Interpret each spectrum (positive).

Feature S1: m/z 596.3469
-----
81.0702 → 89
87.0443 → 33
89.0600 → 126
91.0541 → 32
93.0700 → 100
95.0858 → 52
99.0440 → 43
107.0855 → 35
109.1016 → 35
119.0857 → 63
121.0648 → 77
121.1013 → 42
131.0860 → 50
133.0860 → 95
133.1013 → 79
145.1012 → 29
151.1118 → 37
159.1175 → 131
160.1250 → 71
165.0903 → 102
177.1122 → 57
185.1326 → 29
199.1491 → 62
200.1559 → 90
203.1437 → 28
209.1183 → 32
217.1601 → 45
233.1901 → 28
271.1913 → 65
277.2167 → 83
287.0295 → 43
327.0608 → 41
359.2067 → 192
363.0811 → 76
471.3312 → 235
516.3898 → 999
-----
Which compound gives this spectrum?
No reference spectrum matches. Tentative formulas, best first: C28H56NO8P2+ 0.09. Precursor loses SO3 to 516.3898. By mass alone: 159.1175 C12H15+, 133.1013 C10H13+, 133.0860 C6H13O3+, 121.0648 C8H9O+, 119.0857 C9H11+, 95.0858 C7H11+, 93.0700 C7H9+, 89.0600 C4H9O2+, 81.0702 C6H9+. Retention time: 11.8 min.

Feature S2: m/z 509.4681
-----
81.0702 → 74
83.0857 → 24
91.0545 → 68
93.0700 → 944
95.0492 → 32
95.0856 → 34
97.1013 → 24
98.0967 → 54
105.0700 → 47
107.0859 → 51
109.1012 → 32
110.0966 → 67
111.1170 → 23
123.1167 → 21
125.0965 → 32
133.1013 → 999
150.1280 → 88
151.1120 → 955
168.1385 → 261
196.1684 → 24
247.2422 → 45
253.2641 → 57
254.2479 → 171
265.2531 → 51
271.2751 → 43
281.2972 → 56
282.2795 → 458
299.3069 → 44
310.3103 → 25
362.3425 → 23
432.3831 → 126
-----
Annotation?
Tentative composition C31H61N2O3+. This ion alone may not settle the call. (p = 0.86). Retention time: 11.9 min.
Peaks:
- 81.0702 C6H9+
- 91.0545 C7H7+
- 93.0700 C7H9+
- 98.0967 C6H12N+
- 105.0700 C8H9+
- 107.0859 C8H11+
- 110.0966 C7H12N+
- 133.1013 C10H13+
- 150.1280 C10H16N+
- 151.1120 C10H15O+
- 168.1385 C10H18NO+
- 247.2422 C18H31+
- 253.2641 C16H33N2+
- 254.2479 C16H32NO+
- 265.2531 C18H33O+
- 271.2751 C16H35N2O+
- 282.2795 C18H36NO+
- 299.3069 C18H39N2O+
- 432.3831 C28H50NO2+ (C3H11NO lost)

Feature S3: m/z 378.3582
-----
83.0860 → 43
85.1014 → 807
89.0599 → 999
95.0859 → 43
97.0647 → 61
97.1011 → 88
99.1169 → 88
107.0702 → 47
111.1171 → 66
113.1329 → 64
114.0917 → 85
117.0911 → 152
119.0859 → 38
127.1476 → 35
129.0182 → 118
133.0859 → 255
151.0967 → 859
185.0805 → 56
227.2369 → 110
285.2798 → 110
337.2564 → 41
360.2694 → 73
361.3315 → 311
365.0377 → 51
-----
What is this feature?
[M+NH4]+ of C21H44O4; a weak lead is 2-[2-(2-pentadecoxyethoxy)ethoxy]ethanol, CCCCCCCCCCCCCCCOCCOCCOCCO or something close to it. Class: Organooxygen compounds. (p = 0.63). Retention time: 11.7 min.
Structure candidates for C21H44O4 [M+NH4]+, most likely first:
- 63% 2-[2-(2-pentadecoxyethoxy)ethoxy]ethanol, CCCCCCCCCCCCCCCOCCOCCOCCO
- 37% other
Peaks:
- 83.0860 C6H11+
- 85.1014 C6H13+
- 95.0859 C7H11+
- 97.0647 C6H9O+
- 97.1011 C7H13+
- 99.1169 C7H15+
- 107.0702 C4H11O3+
- 111.1171 C8H15+
- 113.1329 C8H17+
- 117.0911 C6H13O2+
- 151.0967 C6H15O4+
- 285.2798 C18H37O2+ (C3H11NO2 lost)
- 361.3315 C21H45O4+ (NH3 lost)

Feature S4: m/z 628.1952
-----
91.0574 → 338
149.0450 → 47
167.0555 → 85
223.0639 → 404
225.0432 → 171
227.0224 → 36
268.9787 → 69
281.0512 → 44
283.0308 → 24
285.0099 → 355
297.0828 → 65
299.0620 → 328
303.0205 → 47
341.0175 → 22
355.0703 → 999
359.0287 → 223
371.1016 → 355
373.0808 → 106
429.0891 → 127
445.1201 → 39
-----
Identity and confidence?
Likely siloxane background ion. (p = 0.95). Retention time: 11.6 min.

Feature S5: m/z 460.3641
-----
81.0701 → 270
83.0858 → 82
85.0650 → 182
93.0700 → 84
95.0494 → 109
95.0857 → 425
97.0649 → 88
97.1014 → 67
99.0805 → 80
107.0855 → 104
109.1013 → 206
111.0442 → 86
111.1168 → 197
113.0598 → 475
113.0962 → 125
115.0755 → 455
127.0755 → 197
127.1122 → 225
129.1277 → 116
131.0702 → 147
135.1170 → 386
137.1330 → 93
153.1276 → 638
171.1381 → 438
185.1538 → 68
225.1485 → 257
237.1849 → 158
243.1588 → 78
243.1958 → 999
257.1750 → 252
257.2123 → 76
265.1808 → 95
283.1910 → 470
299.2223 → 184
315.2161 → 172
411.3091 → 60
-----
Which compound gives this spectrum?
Tentative composition C25H50NO6+. (p = 0.52). Retention time: 11.5 min.
Peaks:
- 81.0701 C6H9+
- 83.0858 C6H11+
- 85.0650 C5H9O+
- 93.0700 C7H9+
- 95.0494 C6H7O+
- 95.0857 C7H11+
- 97.0649 C6H9O+
- 97.1014 C7H13+
- 99.0805 C6H11O+
- 107.0855 C8H11+
- 109.1013 C8H13+
- 111.0442 C6H7O2+
- 111.1168 C8H15+
- 113.0598 C6H9O2+
- 113.0962 C7H13O+
- 115.0755 C6H11O2+
- 127.0755 C7H11O2+
- 127.1122 C8H15O+
- 129.1277 C8H17O+
- 131.0702 C6H11O3+
- 135.1170 C10H15+
- 137.1330 C10H17+
- 153.1276 C10H17O+
- 171.1381 C10H19O2+
- 185.1538 C11H21O2+
- 225.1485 C13H21O3+
- 237.1849 C15H25O2+
- 243.1588 C13H23O4+
- 243.1958 C14H27O3+
- 257.1750 C14H25O4+
- 257.2123 C15H29O3+
- 299.2223 C17H31O4+ (C8H19NO2 lost)
- 315.2161 C17H31O5+ (C8H19NO lost)

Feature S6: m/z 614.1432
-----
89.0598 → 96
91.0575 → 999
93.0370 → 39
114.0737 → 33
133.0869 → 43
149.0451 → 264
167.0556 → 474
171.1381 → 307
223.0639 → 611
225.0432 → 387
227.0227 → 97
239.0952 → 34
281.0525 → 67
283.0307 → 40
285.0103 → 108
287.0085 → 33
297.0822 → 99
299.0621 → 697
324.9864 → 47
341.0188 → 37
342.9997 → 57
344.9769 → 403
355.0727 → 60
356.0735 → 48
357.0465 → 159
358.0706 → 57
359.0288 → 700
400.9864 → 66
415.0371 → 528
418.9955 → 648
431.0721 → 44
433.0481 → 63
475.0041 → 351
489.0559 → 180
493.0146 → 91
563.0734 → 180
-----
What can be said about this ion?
Likely siloxane background ion. (p = 0.95). Retention time: 11.6 min.

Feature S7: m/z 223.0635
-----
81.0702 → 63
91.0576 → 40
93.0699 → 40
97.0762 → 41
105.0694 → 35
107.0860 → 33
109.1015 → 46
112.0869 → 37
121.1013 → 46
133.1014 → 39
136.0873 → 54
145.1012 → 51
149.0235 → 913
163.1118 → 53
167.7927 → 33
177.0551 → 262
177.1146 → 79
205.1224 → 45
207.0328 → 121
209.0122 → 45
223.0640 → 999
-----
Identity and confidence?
Likely calcium adduct ion: CaC10H15O3+. (p = 0.57). Retention time: 11.6 min.

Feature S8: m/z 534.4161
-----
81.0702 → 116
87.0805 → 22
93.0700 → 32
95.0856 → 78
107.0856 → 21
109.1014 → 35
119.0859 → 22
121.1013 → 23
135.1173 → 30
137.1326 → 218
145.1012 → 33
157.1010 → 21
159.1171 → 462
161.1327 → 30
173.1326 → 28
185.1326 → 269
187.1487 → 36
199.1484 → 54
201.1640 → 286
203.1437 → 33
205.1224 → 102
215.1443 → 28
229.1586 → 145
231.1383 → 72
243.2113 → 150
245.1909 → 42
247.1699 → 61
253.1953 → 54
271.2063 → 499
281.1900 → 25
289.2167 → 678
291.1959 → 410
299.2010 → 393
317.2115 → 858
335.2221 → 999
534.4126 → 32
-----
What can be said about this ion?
Tentative composition C32H56NO5+. This scan alone may not settle the call. (p = 0.74). Retention time: 11.5 min.
Peaks:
- 81.0702 C6H9+
- 95.0856 C7H11+
- 137.1326 C10H17+
- 159.1171 C12H15+
- 185.1326 C14H17+
- 199.1484 C15H19+
- 201.1640 C15H21+
- 205.1224 C13H17O2+
- 229.1586 C16H21O+
- 231.1383 C15H19O2+
- 243.2113 C18H27+
- 245.1909 C17H25O+
- 247.1699 C16H23O2+
- 253.1953 C19H25+
- 271.2063 C19H27O+
- 289.2167 C19H29O2+
- 291.1959 C18H27O3+
- 317.2115 C20H29O3+
- 335.2221 C20H31O4+ (C12H25NO lost)
- 534.4126 C32H56NO5+ precursor

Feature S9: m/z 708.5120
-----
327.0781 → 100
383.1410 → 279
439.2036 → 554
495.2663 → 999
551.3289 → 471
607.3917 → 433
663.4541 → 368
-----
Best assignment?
Likely siloxane background ion. This scan alone may not settle the call. (p = 0.93). Retention time: 11.6 min.

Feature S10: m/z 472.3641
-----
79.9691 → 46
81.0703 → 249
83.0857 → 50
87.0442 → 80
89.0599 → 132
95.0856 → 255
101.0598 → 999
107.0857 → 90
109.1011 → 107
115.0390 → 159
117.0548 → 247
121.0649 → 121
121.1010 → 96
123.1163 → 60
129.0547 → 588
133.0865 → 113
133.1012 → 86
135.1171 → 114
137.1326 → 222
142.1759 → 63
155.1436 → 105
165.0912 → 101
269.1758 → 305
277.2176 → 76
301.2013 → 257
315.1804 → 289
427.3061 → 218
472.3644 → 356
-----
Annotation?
Likely formula C26H46O6 ([M+NH4]+, ion C26H50NO6+). This scan alone may not settle the call. (p = 0.77). Retention time: 11.8 min.
Peaks:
- 81.0703 C6H9+
- 83.0857 C6H11+
- 87.0442 C4H7O2+
- 95.0856 C7H11+
- 101.0598 C5H9O2+
- 107.0857 C8H11+
- 109.1011 C8H13+
- 115.0390 C5H7O3+
- 117.0548 C5H9O3+
- 121.0649 C8H9O+
- 121.1010 C9H13+
- 123.1163 C9H15+
- 129.0547 C6H9O3+
- 133.1012 C10H13+
- 135.1171 C10H15+
- 137.1326 C10H17+
- 155.1436 C10H19O+
- 165.0912 C10H13O2+
- 269.1758 C15H25O4+
- 301.2013 C16H29O5+ (C10H21NO lost)
- 315.1804 C16H27O6+ (C10H23N lost)
- 427.3061 C24H43O6+ (C2H7N lost)
- 472.3644 C26H50NO6+ precursor

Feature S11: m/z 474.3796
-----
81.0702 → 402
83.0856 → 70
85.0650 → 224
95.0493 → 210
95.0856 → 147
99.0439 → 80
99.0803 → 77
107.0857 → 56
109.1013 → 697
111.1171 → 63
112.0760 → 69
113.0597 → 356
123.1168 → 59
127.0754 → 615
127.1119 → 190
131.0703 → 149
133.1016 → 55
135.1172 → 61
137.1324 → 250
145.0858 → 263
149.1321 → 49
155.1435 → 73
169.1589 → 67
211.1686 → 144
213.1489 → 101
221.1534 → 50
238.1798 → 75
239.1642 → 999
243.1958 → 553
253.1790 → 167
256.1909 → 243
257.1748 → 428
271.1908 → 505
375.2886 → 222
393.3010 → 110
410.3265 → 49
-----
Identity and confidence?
Tentative composition C26H52NO6+. (p = 0.75). Retention time: 11.7 min.
Peaks:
- 81.0702 C6H9+
- 83.0856 C6H11+
- 85.0650 C5H9O+
- 95.0493 C6H7O+
- 95.0856 C7H11+
- 99.0439 C5H7O2+
- 99.0803 C6H11O+
- 107.0857 C8H11+
- 109.1013 C8H13+
- 111.1171 C8H15+
- 113.0597 C6H9O2+
- 123.1168 C9H15+
- 127.0754 C7H11O2+
- 127.1119 C8H15O+
- 131.0703 C6H11O3+
- 133.1016 C10H13+
- 135.1172 C10H15+
- 137.1324 C10H17+
- 145.0858 C7H13O3+
- 149.1321 C11H17+
- 155.1435 C10H19O+
- 169.1589 C11H21O+
- 211.1686 C13H23O2+
- 213.1489 C12H21O3+
- 221.1534 C14H21O2+
- 238.1798 C14H24NO2+
- 239.1642 C14H23O3+
- 243.1958 C14H27O3+
- 256.1909 C14H26NO3+
- 257.1748 C14H25O4+
- 271.1908 C15H27O4+
- 375.2886 C24H39O3+ (C2H13NO3 lost)
- 393.3010 C24H41O4+ (C2H11NO2 lost)
- 410.3265 C24H44NO4+ (C2H8O2 lost)

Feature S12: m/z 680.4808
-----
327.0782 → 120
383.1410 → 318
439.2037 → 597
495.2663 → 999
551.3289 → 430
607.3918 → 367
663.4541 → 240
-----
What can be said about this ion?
Likely Tris(2,4-di-tert-butylphenyl)phosphate, CC(C)(C)c1ccc(OP(=O)(Oc2ccc(C(C)(C)C)cc2C(C)(C)C)Oc2ccc(C(C)(C)C)cc2C(C)(C)C)c(C(C)(C)C)c1 (C42H63O4P, [M+NH4]+). Class: Organic phosphoric acids and derivatives. (p = 0.85). Retention time: 11.6 min.
Structure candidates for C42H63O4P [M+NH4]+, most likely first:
- 85% Tris(2,4-di-tert-butylphenyl)phosphate, CC(C)(C)c1ccc(OP(=O)(Oc2ccc(C(C)(C)C)cc2C(C)(C)C)Oc2ccc(C(C)(C)C)cc2C(C)(C)C)c(C(C)(C)C)c1
- 15% other
Peaks:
- 327.0782 C18H16O4P+
- 383.1410 C22H24O4P+
- 439.2037 C26H32O4P+
- 495.2663 C30H40O4P+ (C12H27N lost)
- 551.3289 C34H48O4P+ (C8H19N lost)
- 607.3918 C38H56O4P+ (C4H11N lost)
- 663.4541 C42H64O4P+ (NH3 lost)

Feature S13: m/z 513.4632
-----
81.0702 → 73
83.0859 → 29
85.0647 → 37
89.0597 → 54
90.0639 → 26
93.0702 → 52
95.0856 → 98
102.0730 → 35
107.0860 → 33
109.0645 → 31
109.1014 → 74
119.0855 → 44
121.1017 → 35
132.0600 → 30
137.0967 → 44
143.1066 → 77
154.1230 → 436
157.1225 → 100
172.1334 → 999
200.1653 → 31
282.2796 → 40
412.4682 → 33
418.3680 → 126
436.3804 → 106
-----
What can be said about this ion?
Likely formula C30H57NO4 ([M+NH4]+, ion C30H61N2O4+). (p = 0.81). Retention time: 11.5 min.
Peaks:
- 81.0702 C6H9+
- 93.0702 C7H9+
- 95.0856 C7H11+
- 109.1014 C8H13+
- 119.0855 C9H11+
- 137.0967 C9H13O+
- 143.1066 C8H15O2+
- 154.1230 C9H16NO+
- 157.1225 C9H17O2+
- 172.1334 C9H18NO2+
- 282.2796 C18H36NO+
- 418.3680 C27H48NO2+ (C3H13NO2 lost)

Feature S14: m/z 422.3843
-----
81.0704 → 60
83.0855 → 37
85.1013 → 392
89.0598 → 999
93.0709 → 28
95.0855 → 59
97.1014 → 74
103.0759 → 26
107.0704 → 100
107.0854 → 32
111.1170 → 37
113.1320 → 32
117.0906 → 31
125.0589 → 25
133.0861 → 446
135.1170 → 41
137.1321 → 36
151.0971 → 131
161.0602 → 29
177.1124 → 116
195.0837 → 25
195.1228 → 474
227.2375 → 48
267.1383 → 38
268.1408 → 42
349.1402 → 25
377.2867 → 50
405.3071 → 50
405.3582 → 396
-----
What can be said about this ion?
[M+NH4]+ of C23H48O5; a weak lead is 2-[2-[2-(2-pentadecoxyethoxy)ethoxy]ethoxy]ethanol, CCCCCCCCCCCCCCCOCCOCCOCCOCCO or something close to it. (p = 0.54). Retention time: 11.7 min.
Structure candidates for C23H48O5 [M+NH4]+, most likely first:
- 54% 2-[2-[2-(2-pentadecoxyethoxy)ethoxy]ethoxy]ethanol, CCCCCCCCCCCCCCCOCCOCCOCCOCCO
- 46% other
Peaks:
- 81.0704 C6H9+
- 85.1013 C6H13+
- 95.0855 C7H11+
- 97.1014 C7H13+
- 107.0704 C4H11O3+
- 135.1170 C10H15+
- 151.0971 C6H15O4+
- 195.1228 C8H19O5+
- 227.2375 C15H31O+ (C8H21NO4 lost)
- 405.3582 C23H49O5+ (NH3 lost)

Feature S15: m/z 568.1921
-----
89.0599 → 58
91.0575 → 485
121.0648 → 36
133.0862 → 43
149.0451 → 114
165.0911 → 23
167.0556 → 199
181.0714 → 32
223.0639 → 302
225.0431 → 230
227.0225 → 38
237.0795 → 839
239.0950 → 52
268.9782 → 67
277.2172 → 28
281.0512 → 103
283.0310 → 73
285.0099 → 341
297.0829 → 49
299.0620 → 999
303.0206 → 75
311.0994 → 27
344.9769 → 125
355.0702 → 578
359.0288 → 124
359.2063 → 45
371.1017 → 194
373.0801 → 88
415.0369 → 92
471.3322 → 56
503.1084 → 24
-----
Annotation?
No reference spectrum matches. No confident formula. By mass alone: 149.0451 C5H9O5+, 89.0599 C4H9O2+. Retention time: 11.9 min.

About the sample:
Source given for the study: environmental samples
Mass spectrometer: Q Exactive
Study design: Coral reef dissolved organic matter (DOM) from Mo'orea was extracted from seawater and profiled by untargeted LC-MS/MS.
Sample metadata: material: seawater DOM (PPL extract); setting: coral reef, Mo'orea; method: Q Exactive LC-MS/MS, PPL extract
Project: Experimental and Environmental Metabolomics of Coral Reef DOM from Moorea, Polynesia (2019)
